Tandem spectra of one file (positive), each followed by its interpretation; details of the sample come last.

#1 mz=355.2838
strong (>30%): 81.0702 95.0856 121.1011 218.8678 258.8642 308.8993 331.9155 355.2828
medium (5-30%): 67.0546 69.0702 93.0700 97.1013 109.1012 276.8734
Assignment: Ion formula probably C21H39O4+. Estimated probability 0.70. RT 7.3 min.
Peaks: 355.2828 precursor; 121.1011 C9H13+; 109.1012 C8H13+; 97.1013 C7H13+; 95.0856 C7H11+; 93.0700 C7H9+; 81.0702 C6H9+; 69.0702 C5H9+; 67.0546 C5H7+

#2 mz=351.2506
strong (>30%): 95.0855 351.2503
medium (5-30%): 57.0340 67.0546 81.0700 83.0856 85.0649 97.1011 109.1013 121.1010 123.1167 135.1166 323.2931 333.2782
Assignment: Ion formula probably C19H36NaO4+. Estimated probability 0.65. RT 7.3 min.
Peaks: 351.2503 precursor; 135.1166 C10H15+; 123.1167 C9H15+; 121.1010 C9H13+; 109.1013 C8H13+; 97.1011 C7H13+; 95.0855 C7H11+; 85.0649 C5H9O+; 83.0856 C6H11+; 81.0700 C6H9+; 67.0546 C5H7+; 57.0340 C3H5O+

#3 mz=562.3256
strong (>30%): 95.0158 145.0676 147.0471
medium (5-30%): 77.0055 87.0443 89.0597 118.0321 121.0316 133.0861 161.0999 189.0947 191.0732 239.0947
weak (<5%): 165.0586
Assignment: Small ions: 133.0861 C6H13O3+, 89.0597 C4H9O2+, 87.0443 C4H7O2+. Possible markers: 89.0597 (polyethylene glycol unit). No confident formula. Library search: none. RT 7.3 min.

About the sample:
Species: Mus musculus
Mass spectrometer: Q Exactive
Material: serum
Health: healthy
Treatment: control (no sleep deprivation)
Extract: methanol-water (4:1)
Strain: C57BL/6N
Method: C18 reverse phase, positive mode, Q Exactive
Study: ONR Primary - plasma
